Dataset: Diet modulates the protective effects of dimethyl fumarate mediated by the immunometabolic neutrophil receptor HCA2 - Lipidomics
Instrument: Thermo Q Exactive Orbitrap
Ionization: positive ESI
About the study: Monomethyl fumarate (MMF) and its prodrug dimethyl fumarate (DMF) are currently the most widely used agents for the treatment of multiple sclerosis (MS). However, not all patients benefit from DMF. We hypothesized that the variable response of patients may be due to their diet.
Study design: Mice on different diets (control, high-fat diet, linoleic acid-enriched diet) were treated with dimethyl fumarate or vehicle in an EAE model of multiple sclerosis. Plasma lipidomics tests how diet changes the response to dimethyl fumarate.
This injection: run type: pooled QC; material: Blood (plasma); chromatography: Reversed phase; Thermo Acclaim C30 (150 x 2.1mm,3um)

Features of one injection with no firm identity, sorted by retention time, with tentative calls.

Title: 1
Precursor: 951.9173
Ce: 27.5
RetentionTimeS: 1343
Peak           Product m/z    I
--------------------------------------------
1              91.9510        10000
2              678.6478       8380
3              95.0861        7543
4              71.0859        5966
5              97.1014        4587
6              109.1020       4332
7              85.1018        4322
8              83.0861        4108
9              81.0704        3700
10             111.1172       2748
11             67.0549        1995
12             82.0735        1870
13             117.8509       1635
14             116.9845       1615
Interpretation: Tentative composition C60H120NO6+. What was isolated is the M+1 isotope of that ion. The spectrum may be mixed.

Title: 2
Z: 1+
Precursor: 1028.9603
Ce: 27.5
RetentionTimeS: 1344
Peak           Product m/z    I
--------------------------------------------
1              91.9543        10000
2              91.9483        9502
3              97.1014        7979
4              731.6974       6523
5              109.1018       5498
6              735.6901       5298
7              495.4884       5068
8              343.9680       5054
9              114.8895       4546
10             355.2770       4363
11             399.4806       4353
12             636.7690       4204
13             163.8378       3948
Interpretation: Peaks explained: 735.6901 C47H91O5+, 731.6974 C48H91O4+, 109.1018 C8H13+, 97.1014 C7H13+. Tentative composition C66H126NO6+. Some main peaks are unassigned, so the spectrum may be mixed.

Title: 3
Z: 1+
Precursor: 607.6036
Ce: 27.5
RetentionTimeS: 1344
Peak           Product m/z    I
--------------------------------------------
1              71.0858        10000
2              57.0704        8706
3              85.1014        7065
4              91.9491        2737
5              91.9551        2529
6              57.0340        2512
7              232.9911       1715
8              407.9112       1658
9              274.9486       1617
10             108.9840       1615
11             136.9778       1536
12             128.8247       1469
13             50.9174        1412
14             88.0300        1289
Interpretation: Ranked ion formulas (unconfirmed): C40H79O3+, score 0.81. If right, neutral C40H78O3, [M+H]+. Assuming C40H79O3+: main product ions: 85.1014 C6H13+, 71.0858 C5H11+, 57.0704 C4H9+. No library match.

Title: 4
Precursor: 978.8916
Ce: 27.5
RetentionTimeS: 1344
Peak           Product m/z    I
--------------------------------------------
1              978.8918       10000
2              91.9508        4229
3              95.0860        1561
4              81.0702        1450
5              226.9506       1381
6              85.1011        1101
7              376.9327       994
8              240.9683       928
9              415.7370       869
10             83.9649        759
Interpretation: Small ions: 95.0860 C7H11+, 85.1011 C6H13+, 81.0702 C6H9+. No formula scored well. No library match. The spectrum may be mixed.

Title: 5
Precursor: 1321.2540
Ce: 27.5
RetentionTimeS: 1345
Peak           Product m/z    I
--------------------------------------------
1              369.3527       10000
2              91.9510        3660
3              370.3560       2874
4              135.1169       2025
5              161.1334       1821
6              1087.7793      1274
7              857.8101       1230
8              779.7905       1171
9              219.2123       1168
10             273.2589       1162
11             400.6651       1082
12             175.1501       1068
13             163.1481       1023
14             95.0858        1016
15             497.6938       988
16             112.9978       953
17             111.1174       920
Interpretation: Small ions: 161.1334 C12H17+, 135.1169 C10H15+, 111.1174 C8H15+, 95.0858 C7H11+. No formula scored well. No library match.

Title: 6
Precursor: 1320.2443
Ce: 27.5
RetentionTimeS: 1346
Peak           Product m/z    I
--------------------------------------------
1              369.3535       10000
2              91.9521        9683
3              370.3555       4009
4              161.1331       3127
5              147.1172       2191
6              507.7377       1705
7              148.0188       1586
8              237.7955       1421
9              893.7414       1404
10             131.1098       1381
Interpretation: Small ions: 161.1331 C12H17+, 147.1172 C11H15+. No formula scored well. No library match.

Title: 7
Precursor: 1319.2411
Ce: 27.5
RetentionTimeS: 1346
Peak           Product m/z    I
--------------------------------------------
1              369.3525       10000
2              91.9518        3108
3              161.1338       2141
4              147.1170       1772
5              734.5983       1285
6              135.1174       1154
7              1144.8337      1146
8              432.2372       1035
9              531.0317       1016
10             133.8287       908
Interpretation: Small ions: 161.1338 C12H17+, 147.1170 C11H15+, 135.1174 C10H15+. No formula scored well. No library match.

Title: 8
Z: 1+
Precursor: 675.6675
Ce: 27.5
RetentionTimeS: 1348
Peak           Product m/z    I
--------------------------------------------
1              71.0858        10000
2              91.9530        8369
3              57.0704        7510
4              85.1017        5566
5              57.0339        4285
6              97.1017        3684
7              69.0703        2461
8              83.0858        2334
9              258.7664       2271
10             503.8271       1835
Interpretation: Small ions: 97.1017 C7H13+, 85.1017 C6H13+, 83.0858 C6H11+, 71.0858 C5H11+, 69.0703 C5H9+, 57.0704 C4H9+, 57.0339 C3H5O+. No formula scored well. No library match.

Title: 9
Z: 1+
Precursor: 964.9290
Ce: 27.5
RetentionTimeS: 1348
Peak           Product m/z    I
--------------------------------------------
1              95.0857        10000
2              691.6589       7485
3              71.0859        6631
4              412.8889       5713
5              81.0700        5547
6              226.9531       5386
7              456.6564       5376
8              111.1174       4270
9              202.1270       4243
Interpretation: Tentative composition C61H122NO6+.

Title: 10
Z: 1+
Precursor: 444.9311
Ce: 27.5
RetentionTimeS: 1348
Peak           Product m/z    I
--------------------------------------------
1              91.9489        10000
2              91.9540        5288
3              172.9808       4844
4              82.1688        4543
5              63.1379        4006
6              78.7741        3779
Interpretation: Likely inorganic or metal-containing ion. A better scan would help confirm this.

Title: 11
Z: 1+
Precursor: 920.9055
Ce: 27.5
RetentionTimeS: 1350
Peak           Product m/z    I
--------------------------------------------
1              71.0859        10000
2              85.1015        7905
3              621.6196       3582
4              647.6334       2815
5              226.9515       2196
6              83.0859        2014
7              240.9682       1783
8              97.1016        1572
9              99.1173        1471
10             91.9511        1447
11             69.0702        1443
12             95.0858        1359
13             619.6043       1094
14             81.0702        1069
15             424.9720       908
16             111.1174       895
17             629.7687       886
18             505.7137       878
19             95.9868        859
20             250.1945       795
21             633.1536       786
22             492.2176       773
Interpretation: Small ions: 99.1173 C7H15+, 97.1016 C7H13+, 95.0858 C7H11+, 85.1015 C6H13+, 83.0859 C6H11+, 81.0702 C6H9+, 71.0859 C5H11+, 69.0702 C5H9+. No formula scored well. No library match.

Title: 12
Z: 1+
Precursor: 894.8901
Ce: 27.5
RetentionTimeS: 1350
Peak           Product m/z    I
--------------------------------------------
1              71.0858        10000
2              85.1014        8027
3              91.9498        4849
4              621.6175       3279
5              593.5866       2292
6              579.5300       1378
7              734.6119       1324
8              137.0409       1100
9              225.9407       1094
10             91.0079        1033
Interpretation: Small ions: 85.1014 C6H13+, 71.0858 C5H11+. No formula scored well. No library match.

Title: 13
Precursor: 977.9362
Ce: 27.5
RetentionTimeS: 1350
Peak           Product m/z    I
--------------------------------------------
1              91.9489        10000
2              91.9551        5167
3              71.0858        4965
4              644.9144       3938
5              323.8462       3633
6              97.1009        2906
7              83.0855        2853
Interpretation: The ion is C62H122NO6+. What was isolated is the M+1 isotope of that ion. The spectrum may be mixed.

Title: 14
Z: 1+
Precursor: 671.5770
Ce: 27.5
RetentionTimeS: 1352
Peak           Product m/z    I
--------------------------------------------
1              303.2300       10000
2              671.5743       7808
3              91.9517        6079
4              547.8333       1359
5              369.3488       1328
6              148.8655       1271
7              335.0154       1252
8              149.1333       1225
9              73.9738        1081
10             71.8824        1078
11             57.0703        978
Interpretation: Small ions: 149.1333 C11H17+, 57.0703 C4H9+. No formula scored well. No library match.

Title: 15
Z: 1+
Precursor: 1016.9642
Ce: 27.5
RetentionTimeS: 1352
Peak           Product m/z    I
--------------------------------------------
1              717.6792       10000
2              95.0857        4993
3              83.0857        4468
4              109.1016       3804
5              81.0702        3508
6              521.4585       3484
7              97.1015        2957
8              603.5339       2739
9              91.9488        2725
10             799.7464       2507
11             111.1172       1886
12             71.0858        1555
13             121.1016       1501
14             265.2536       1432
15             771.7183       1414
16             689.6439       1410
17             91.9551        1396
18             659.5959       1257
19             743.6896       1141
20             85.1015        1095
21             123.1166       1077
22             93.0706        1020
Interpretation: The ion is C65H126NO6+. Likely class: Glycerolipids. A better scan would help confirm this.

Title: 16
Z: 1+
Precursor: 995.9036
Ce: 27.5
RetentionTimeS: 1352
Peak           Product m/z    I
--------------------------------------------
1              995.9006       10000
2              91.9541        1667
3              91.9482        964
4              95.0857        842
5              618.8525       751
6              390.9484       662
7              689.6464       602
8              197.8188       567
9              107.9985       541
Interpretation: Tentative composition C63H120NaO6+. Another ion of the same compound would help confirm this.

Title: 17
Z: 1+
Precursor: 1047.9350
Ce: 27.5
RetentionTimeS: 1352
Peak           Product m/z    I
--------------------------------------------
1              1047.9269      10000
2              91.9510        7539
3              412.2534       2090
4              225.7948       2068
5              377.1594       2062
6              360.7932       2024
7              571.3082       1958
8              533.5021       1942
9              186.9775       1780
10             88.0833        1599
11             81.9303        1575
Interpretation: Tentative composition C67H124NaO6+. Another ion of the same compound would help confirm this. Some main peaks are unassigned, so the spectrum may be mixed.

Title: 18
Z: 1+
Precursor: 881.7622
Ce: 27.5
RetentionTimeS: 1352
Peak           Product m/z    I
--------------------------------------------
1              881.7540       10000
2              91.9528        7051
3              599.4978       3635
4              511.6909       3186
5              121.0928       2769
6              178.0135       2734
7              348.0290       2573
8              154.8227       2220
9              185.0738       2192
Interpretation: Tentative composition C55H102NaO6+. Another ion of the same compound would help confirm this. Some main peaks are unassigned, so the spectrum may be mixed.

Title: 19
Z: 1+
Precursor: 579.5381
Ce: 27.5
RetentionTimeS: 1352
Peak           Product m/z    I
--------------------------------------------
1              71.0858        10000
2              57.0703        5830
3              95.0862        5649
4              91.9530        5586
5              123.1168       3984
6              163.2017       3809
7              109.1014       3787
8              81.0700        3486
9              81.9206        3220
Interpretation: Ion C37H71O4+, likely [M+H-H2O]+ of C37H72O5; structure open. Likely class: Glycerolipids. A better scan would help confirm this.

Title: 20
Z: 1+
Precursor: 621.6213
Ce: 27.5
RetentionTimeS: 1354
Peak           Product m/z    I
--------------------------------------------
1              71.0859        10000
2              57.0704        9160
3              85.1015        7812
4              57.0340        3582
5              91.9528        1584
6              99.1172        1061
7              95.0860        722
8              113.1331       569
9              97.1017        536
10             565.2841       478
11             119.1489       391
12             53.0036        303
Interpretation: Small ions: 113.1331 C8H17+, 99.1172 C7H15+, 97.1017 C7H13+, 95.0860 C7H11+, 85.1015 C6H13+, 71.0859 C5H11+, 57.0704 C4H9+, 57.0340 C3H5O+. Ranked ion formulas (unconfirmed): C41H81O3+, score 0.38. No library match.

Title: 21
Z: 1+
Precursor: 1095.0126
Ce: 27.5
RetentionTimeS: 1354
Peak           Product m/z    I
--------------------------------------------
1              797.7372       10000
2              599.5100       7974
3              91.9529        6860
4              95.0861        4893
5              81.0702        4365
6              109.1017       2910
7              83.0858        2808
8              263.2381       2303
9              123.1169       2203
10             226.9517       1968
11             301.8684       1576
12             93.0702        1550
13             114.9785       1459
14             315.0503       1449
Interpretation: Tentative composition C71H132NO6+.

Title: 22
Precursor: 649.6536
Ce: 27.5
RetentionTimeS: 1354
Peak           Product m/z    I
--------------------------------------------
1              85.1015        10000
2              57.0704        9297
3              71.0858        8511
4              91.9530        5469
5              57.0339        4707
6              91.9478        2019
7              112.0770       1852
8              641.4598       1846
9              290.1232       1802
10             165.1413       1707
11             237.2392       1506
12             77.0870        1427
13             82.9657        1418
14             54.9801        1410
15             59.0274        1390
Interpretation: Small ions: 112.0770 C6H10NO+, 85.1015 C6H13+, 71.0858 C5H11+, 57.0704 C4H9+, 57.0339 C3H5O+. No formula scored well. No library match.
